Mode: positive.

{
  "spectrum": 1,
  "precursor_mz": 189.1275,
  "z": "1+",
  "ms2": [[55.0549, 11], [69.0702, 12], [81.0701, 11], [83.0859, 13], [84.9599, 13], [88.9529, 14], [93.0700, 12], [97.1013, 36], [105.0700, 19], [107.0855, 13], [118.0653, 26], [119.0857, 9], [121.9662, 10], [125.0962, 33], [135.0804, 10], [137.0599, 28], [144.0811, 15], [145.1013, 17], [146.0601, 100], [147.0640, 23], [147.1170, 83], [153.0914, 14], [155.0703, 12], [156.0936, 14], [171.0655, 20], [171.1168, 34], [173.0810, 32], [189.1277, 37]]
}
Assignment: The ion is C13H17O+. A better scan would help confirm this. Estimated probability 0.97. It comes off at 68 s.
Fragment ions: m/z 189.1277 C13H17O+ precursor; m/z 171.1168 C13H15+ loss of H2O; m/z 156.0936 C12H12+•; m/z 147.1170 C11H15+ loss of C2H2O; m/z 145.1013 C11H13+ loss of C2H4O; m/z 135.0804 C9H11O+ loss of C4H6; m/z 119.0857 C9H11+ loss of C4H6O; m/z 107.0855 C8H11+ loss of C5H6O; m/z 105.0700 C8H9+ loss of C5H8O; m/z 97.1013 C7H13+ loss of C6H4O; m/z 93.0700 C7H9+ loss of C6H8O; m/z 83.0859 C6H11+; m/z 81.0701 C6H9+; m/z 69.0702 C5H9+; m/z 55.0549 C4H7+

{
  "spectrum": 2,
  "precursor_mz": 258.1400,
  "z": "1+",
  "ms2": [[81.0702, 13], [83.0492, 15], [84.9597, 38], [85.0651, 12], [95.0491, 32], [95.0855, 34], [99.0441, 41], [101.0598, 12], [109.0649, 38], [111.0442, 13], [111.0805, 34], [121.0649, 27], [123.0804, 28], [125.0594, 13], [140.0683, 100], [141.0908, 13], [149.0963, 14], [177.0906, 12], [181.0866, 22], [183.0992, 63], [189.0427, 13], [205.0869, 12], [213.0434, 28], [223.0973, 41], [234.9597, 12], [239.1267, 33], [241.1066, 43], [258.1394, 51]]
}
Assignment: Not annotated. It comes off at 88 s.

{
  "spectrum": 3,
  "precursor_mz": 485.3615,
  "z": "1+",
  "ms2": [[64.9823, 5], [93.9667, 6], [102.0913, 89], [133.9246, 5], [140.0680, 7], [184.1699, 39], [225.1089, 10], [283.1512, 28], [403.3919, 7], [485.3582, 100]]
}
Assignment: [M+H]+ of C26H48N2O6; a weak lead is CC1(C)CC(OC(=O)CCC(=O)OC2CC(C)(C)N(CCO)C(C)(C)C2)CC(C)(C)N1CCO or something close to it. Estimated probability 0.52. It comes off at 74 s.
Fragment ions: m/z 485.3582 C26H49N2O6+ precursor; m/z 225.1089 C7H17N2O6+; m/z 184.1699 C11H22NO+; m/z 102.0913 C5H12NO+
Chance of each structure for C26H48N2O6 [M+H]+: CC1(C)CC(OC(=O)CCC(=O)OC2CC(C)(C)N(CCO)C(C)(C)C2)CC(C)(C)N1CCO 0.39; CCON1C(C)(C)CC(OC(=O)CCC(=O)OC2CC(C)(C)N(OCC)C(C)(C)C2)CC1(C)C 0.06; something else 0.55

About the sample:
Source: Homo sapiens
Acquired on: Q Exactive
Study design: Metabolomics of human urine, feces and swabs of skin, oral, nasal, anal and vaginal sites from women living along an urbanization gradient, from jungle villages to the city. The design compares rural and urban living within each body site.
Sample metadata: method: C18 positive ESI, Q Exactive; material: arm skin; extract: ethanol-water (9:1); clinical group: healthy
Dataset: Amerindians UrbanizationGradient
MassIVE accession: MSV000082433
